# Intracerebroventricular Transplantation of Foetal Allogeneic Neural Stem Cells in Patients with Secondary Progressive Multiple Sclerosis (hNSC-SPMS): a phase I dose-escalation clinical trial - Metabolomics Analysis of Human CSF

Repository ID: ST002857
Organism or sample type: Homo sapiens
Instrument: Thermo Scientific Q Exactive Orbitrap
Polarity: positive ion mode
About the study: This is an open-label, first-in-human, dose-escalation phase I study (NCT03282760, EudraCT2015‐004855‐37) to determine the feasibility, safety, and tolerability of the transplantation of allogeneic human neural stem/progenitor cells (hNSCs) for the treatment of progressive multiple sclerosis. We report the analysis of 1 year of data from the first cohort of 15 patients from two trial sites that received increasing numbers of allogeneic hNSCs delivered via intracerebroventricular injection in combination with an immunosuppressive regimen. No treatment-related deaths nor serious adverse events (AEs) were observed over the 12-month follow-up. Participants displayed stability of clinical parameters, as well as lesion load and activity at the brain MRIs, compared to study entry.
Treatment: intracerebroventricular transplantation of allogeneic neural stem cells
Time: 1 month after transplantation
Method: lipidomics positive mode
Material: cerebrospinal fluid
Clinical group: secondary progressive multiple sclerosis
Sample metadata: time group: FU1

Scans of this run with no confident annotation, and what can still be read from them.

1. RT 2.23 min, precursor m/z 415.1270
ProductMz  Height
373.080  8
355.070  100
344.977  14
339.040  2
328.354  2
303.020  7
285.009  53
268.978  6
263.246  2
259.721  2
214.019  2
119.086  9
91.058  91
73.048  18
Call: Reads as siloxane background ion.

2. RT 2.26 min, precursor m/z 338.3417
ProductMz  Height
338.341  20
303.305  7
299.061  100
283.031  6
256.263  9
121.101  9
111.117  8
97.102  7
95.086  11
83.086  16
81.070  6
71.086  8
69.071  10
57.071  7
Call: Ion formula C22H44NO+; adduct and structure open. Much of the strong signal is not assigned to this ion.

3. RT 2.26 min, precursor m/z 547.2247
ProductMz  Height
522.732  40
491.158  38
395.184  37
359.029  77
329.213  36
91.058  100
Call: Reads as siloxane background ion. A better scan would help confirm this.

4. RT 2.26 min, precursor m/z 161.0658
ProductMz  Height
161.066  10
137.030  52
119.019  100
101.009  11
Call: Reads as magnesium adduct ion (MgC5H13O4+).

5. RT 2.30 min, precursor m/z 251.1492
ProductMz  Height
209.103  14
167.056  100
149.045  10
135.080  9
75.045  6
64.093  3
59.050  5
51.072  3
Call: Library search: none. No confident formula. Precursor loses C3H6 to 209.103.

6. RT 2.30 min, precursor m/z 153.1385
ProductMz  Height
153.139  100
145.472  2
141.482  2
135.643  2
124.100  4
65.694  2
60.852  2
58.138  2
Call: Ion formula C9H17N2+; adduct and structure open. A better scan would help confirm this.

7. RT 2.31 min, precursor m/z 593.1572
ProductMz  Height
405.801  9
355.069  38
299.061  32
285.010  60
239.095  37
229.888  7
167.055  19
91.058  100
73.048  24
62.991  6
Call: Reads as siloxane background ion.

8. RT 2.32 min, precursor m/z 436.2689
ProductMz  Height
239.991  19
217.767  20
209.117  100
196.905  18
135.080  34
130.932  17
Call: Likely CC(C)OCC(O)COc1ccc(C(C)(C)c2ccc(OCC(O)CO)cc2)cc1 (C24H34O6, [M+NH4]+). Class: Benzene and substituted derivatives. A better scan would help confirm this.
Candidates for C24H34O6 [M+NH4]+, with the chance of each: 73% CC(C)OCC(O)COc1ccc(C(C)(C)c2ccc(OCC(O)CO)cc2)cc1; 27% not listed
Assigned peaks: m/z 135.080 C9H11O+; m/z 209.117 C12H17O3+
